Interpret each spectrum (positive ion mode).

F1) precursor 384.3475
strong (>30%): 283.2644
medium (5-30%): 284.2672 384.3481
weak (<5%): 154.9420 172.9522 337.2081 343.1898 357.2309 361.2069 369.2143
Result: Composition C23H46NO3+; not identified further. A better scan would help confirm this. RT = 428 s.
Assigned peaks: 384.3481: C23H46NO3+ precursor; 283.2644: C18H35O2+

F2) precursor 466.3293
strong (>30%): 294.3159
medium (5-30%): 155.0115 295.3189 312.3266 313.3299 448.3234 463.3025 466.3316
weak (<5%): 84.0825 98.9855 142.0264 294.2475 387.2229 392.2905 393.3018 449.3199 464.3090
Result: Likely the lipid LPE O-18:1 (C23H48NO6P, [M+H]+). A better scan would help confirm this. RT = 430 s.
Assigned peaks: 466.3316: C23H49NO6P+ precursor; 312.3266: C20H42NO+; 294.3159: C20H40N+; 155.0115: C3H8O5P+

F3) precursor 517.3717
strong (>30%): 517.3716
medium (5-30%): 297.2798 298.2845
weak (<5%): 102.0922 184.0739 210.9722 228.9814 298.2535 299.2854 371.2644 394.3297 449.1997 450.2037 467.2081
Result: Best ion formula, uncertain: C26H54NaO8+. This ion alone may not settle the call. RT = 430 s.
Assigned peaks: 517.3716: C26H54NaO8+ precursor; 297.2798: C19H37O2+

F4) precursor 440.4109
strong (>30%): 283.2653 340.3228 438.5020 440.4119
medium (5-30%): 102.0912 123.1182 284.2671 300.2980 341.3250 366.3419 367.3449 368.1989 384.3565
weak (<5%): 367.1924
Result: C27H54NO3+; most likely C27H53NO3 as [M+H]+. No structure assigned. A better scan would help confirm this. RT = 433 s.
Ranked candidates for C27H53NO3 [M+H]+: CCCCCCCCCCCCCCCC(=O)OCCN1C(C)(C)CC(O)CC1(C)C (in silico) (18%); none of these (82%)
Assigned peaks: 440.4119: C27H54NO3+ precursor; 340.3228: C21H42NO2+; 283.2653: C18H35O2+; 123.1182: C9H15+; 102.0912: C5H12NO+

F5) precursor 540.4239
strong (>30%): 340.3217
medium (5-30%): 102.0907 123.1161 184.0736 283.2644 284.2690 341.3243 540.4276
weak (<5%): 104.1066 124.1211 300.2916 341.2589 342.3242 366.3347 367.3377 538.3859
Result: C31H58NO6+; most likely C31H57NO6 as [M+H]+. No structure assigned. Class: Fatty Acyls. RT = 440 s.
Ranked candidates for C31H57NO6 [M+H]+: CCCCCCCCCCCCCCCC(=O)OCCN1C(C)(C)CC(OC(=O)CCC(=O)O)CC1(C)C (in silico) (23%); none of these (77%)
Assigned peaks: 540.4276: C31H58NO6+ precursor; 340.3217: C21H42NO2+; 283.2644: C18H35O2+; 184.0736: C9H12O4+•; 104.1066: C5H14NO+; 102.0907: C5H12NO+

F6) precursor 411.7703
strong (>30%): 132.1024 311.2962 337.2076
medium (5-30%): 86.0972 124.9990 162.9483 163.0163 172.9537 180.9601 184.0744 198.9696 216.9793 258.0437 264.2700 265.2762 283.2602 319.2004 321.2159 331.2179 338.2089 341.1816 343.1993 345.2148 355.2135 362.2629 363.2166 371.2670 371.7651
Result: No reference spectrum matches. No confident formula. Low-mass fragments fit 132.1024 C6H14NO2+, 86.0972 C5H12N+. RT = 440 s

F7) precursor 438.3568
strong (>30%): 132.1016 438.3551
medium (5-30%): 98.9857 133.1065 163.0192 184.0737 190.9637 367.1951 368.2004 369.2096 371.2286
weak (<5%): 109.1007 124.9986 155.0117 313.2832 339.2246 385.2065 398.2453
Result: C24H49NNaO4+; most likely C24H49NO4 as [M+Na]+. No structure assigned. A better scan would help confirm this. RT = 441 s.
Ranked candidates for C24H49NO4 [M+Na]+: CCCCCCCCCCCCCCCCCC(=O)OCCN(CCO)CCO (37%); none of these (63%)
Assigned peaks: 438.3551: C24H49NNaO4+ precursor; 132.1016: C6H14NO2+; 109.1007: C8H13+

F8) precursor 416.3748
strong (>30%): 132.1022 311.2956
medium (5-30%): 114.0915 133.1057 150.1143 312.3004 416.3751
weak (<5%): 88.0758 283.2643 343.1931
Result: [M+H]+ of C24H49NO4; a weak lead is CCCCCCCCCCCCCCCCCC(=O)OCCN(CCO)CCO or something close to it. Class: Fatty Acyls. RT = 443 s.
Ranked candidates for C24H49NO4 [M+H]+: CCCCCCCCCCCCCCCCCC(=O)OCCN(CCO)CCO (63%); none of these (37%)
Assigned peaks: 416.3751: C24H50NO4+ precursor; 311.2956: C20H39O2+; 132.1022: C6H14NO2+; 114.0915: C6H12NO+

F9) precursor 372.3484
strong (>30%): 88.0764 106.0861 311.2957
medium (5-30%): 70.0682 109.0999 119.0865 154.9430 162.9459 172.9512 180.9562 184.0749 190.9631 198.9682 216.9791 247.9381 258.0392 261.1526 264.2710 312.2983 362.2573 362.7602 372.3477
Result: C22H46NO3+; most likely C22H45NO3 as [M+H]+. No structure assigned. A better scan would help confirm this. RT = 443 s.
Ranked candidates for C22H45NO3 [M+H]+: N,N-bis(2-hydroxyethyl)octadecanamide, CCCCCCCCCCCCCCCCCC(=O)N(CCO)CCO (19%); 2-(2-aminoethoxy)ethyl octadecanoate, CCCCCCCCCCCCCCCCCC(=O)OCCOCCN (4%); none of these (77%)
Assigned peaks: 372.3477: C22H46NO3+ precursor; 311.2957: C20H39O2+ (C2H7NO lost); 119.0865: C9H11+; 106.0861: C4H12NO2+; 88.0764: C4H10NO+

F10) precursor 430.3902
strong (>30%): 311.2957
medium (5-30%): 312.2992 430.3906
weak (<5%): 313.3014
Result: [M]+ of C25H52NO4; a weak lead is bis(2-hydroxyethyl)-methyl-(2-octadecanoyloxyethyl)azanium, CCCCCCCCCCCCCCCCCC(=O)OCC[N+](C)(CCO)CCO or something close to it. RT = 444 s.
Ranked candidates: bis(2-hydroxyethyl)-methyl-(2-octadecanoyloxyethyl)azanium, CCCCCCCCCCCCCCCCCC(=O)OCC[N+](C)(CCO)CCO as [M]+ (62%); 2-(2-prop-2-enoxyethoxy)ethyl octadecanoate, C=CCOCCOCCOC(=O)CCCCCCCCCCCCCCCCC as [M+NH4]+ (4%); 2-[2-[2-(methylamino)ethoxy]ethoxy]ethyl octadecanoate, CCCCCCCCCCCCCCCCCC(=O)OCCOCCOCCNC as [M+H]+ (3%); none of these (31%)
Assigned peaks: 430.3906: C25H52NO4+ precursor; 311.2957: C20H39O2+

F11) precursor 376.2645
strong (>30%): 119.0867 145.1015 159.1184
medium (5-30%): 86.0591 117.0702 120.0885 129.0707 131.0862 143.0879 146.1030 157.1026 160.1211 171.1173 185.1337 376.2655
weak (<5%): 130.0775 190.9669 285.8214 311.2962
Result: Best ion formula, uncertain: C26H34NO+. RT = 447 s.
Assigned peaks: 376.2655: C26H34NO+ precursor; 185.1337: C14H17+; 171.1173: C13H15+; 157.1026: C12H13+; 145.1015: C11H13+; 131.0862: C10H11+; 129.0707: C10H9+; 119.0867: C9H11+; 117.0702: C9H9+

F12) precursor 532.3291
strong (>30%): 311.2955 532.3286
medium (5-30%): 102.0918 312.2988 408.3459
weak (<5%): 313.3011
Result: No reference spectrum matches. Candidate ion formulas, none certain: C25H51NNaO7S+ (score 0.09, explains 75%). Low-mass fragments fit 102.0918 C5H12NO+. RT = 449 s

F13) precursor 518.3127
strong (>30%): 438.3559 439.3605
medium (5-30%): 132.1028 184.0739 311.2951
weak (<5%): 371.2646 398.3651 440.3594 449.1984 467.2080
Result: C24H49NNaO7S+; most likely C24H49NO7S as [M+Na]+. No structure assigned. RT = 453 s.
Ranked candidates for C24H49NO7S [M+Na]+: CCCCCCCCCCCCCCCCCC(=O)OCCN(CCO)CCOS(=O)(=O)O (in silico) (21%); none of these (79%)
Assigned peaks: 438.3559: C24H49NNaO4+ (SO3 lost); 311.2951: C20H39O2+; 132.1028: C6H14NO2+

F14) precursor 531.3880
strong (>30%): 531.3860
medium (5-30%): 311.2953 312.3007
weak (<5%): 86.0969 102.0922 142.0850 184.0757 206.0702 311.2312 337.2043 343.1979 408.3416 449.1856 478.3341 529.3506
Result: Best ion formula, uncertain: C27H56NaO8+. Class: Organooxygen compounds. This ion alone may not settle the call. RT = 458 s.
Assigned peaks: 531.3860: C27H56NaO8+ precursor; 311.2953: C20H39O2+

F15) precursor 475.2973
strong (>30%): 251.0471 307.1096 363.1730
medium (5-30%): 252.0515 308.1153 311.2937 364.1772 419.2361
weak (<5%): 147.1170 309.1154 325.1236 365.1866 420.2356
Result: C28H44O4P+; most likely C28H43O4P as [M+H]+. No structure assigned. Class: Organic phosphoric acids and derivatives. RT = 466 s.
Ranked candidates for C28H43O4P [M+H]+: bis(2,4-ditert-butylphenyl) hydrogen phosphate, CC(C)(C)c1ccc(OP(=O)(O)Oc2ccc(C(C)(C)C)cc2C(C)(C)C)c(C(C)(C)C)c1 (30%); bis(2,6-ditert-butylphenyl) hydrogen phosphate, CC(C)(C)c1cccc(C(C)(C)C)c1OP(=O)(O)Oc1c(C(C)(C)C)cccc1C(C)(C)C (7%); CC(C)(C)CC(C)(C)c1ccc(OP(=O)(O)Oc2ccc(C(C)(C)CC(C)(C)C)cc2)cc1 (4%); bis(3,5-ditert-butylphenyl) hydrogen phosphate, CC(C)(C)c1cc(OP(=O)(O)Oc2cc(C(C)(C)C)cc(C(C)(C)C)c2)cc(C(C)(C)C)c1 (3%); none of these (56%)
Assigned peaks: 419.2361: C24H36O4P+ (C4H8 lost); 363.1730: C20H28O4P+; 307.1096: C16H20O4P+; 251.0471: C12H12O4P+

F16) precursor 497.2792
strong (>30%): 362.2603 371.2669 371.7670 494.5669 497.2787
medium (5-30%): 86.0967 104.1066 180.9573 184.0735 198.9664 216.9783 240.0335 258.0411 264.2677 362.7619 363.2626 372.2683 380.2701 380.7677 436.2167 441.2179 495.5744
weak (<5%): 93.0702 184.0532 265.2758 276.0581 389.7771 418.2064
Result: Best ion formula, uncertain: C24H41N4O5S+. A better scan would help confirm this. RT = 467 s

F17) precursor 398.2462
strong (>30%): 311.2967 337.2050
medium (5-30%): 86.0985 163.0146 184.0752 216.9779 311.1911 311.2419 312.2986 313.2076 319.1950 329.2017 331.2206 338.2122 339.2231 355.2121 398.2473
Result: Best ion formula, uncertain: C26H33NNaO+. This ion alone may not settle the call. Much of the strong signal is not assigned to this ion. RT = 468 s

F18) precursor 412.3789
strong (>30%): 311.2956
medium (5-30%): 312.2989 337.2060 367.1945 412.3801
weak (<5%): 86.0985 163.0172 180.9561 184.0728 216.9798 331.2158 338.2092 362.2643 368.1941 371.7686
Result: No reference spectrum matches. Candidate ion formulas, none certain: C25H50NO3+ (score 0.17, explains 26%). RT = 470 s

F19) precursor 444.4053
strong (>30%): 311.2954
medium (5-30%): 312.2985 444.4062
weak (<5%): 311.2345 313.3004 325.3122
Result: Best ion formula, uncertain: C26H54NO4+. RT = 474 s.
Ranked candidates for C26H54NO4 [M]+: CCCCCCCCCCCCCCCCCC(=O)OCC[N+](C)(C)CCOCCO (in silico) (11%); none of these (89%)
Assigned peaks: 444.4062: C26H54NO4+ precursor; 325.3122: C21H41O2+; 311.2954: C20H39O2+

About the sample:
Sample origin: Mus musculus
MS platform: impact
Preparation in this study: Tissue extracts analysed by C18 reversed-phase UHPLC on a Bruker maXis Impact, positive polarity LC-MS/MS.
This injection: method: C18 RP-UHPLC positive maXis Impact; material: cervix
Repository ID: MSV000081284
